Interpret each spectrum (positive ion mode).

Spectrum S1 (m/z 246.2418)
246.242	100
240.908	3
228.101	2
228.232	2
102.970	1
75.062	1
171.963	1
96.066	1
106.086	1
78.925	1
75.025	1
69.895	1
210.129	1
Fragment formulas: 228.232 C14H30NO+, 106.086 C4H12NO2+. Likely formula C14H31NO2 ([M+H]+, ion C14H32NO2+). Retention 4.5 min.

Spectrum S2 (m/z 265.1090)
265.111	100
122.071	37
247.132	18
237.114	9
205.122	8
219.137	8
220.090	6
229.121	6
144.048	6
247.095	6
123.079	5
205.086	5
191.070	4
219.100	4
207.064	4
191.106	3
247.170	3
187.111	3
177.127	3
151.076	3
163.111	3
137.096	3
Ion formula probably C12H17N4OS+. Retention 3.6 min.

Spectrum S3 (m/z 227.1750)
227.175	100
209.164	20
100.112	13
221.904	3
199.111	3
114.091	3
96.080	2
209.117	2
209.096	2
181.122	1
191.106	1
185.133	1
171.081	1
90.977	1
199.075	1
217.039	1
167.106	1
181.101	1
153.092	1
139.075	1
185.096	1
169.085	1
Likely formula C12H22N2O2 ([M+H]+, ion C12H23N2O2+). This scan alone may not settle the call. (p = 0.87). Retention 3.3 min.
Ranked candidates for C12H22N2O2 [M+H]+: 1,8-diazacyclotetradeca-7,14-diene-7,14-diol, OC1=NCCCCCC(O)=NCCCCC1 38% | 1,8-diazacyclotetradecane-2,7-dione, O=C1CCCCC(=O)NCCCCCCN1 10% | 6-(3,4,5,6-tetrahydro-2H-azepin-7-ylamino)hexanoic acid, O=C(O)CCCCCNC1=NCCCCC1 5% | not listed 47%

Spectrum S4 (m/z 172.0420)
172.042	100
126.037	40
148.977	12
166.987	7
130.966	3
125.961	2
Likely formula C7H9NO2S ([M+H]+, ion C7H10NO2S+). (p = 0.80). Retention 3.7 min.

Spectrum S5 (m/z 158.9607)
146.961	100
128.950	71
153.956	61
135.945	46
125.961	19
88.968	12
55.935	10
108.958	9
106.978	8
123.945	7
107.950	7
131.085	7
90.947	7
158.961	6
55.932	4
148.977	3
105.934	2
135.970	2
Likely inorganic or metal-containing ion. (p = 0.80). Retention 3.7 min.

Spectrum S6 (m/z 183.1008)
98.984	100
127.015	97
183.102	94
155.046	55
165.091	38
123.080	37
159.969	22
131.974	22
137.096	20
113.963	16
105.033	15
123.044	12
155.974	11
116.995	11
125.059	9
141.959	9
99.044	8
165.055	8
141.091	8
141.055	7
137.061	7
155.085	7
Ion formula probably C10H15O3+. The call may need more than this one scan. Retention 4.1 min.

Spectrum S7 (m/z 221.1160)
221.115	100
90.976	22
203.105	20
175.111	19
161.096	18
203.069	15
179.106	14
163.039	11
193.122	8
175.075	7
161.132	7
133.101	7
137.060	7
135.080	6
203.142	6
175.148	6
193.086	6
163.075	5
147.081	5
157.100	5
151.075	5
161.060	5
Composition C13H17O3+; not identified further. (p = 1.00). Retention 4.6 min.

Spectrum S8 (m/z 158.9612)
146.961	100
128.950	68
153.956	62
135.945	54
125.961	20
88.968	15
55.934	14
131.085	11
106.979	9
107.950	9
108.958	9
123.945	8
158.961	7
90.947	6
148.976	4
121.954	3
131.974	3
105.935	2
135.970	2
Likely inorganic or metal-containing ion. (p = 0.80). Retention 2.7 min.

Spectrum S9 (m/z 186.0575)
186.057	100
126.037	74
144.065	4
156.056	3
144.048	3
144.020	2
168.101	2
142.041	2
Likely CC(=O)OCCc1scnc1C (C8H11NO2S, [M+H]+). Likely class: Azoles. (p = 0.76). Retention 2.8 min.
Ranked candidates for C8H11NO2S [M+H]+: CC(=O)OCCc1scnc1C 76% | not listed 24%

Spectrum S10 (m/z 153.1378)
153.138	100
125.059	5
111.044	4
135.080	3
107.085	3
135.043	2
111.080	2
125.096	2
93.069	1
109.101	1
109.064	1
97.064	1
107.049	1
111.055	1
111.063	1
Ion formula probably C9H17N2+. The call may need more than this one scan. Retention 3.4 min.

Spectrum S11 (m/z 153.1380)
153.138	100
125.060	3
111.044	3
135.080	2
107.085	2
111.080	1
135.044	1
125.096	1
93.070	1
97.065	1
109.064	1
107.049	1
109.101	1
Ion formula probably C9H17N2+. The call may need more than this one scan. Retention 4.1 min.

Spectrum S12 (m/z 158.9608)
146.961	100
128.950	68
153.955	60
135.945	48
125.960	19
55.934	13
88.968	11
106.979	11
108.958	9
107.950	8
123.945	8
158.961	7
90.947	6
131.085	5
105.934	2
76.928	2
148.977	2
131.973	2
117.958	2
Likely inorganic or metal-containing ion. (p = 0.80). Retention 4.4 min.

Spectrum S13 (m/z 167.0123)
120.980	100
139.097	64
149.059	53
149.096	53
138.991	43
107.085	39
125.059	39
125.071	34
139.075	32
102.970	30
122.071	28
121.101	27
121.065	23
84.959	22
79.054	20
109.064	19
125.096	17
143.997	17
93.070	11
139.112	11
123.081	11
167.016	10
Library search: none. Formula: undetermined. Retention 3.9 min.

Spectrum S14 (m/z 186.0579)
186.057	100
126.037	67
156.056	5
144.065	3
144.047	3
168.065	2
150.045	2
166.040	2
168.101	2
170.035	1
Likely CC(=O)OCCc1scnc1C (C8H11NO2S, [M+H]+). (p = 0.76). Retention 3.1 min.
Ranked candidates for C8H11NO2S [M+H]+: CC(=O)OCCc1scnc1C 76% | not listed 24%

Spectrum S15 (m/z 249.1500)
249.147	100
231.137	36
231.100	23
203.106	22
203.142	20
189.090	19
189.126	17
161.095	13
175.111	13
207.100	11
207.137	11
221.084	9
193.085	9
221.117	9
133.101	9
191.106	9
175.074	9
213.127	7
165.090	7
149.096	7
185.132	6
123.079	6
Likely calcium adduct ion: CaC14H25O+. (p = 0.52). Retention 3.2 min.

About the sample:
Instrument: LTQ Orbitrap Elite
Study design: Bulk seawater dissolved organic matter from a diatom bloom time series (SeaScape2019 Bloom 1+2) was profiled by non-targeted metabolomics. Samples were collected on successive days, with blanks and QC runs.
Run type: blank
Project: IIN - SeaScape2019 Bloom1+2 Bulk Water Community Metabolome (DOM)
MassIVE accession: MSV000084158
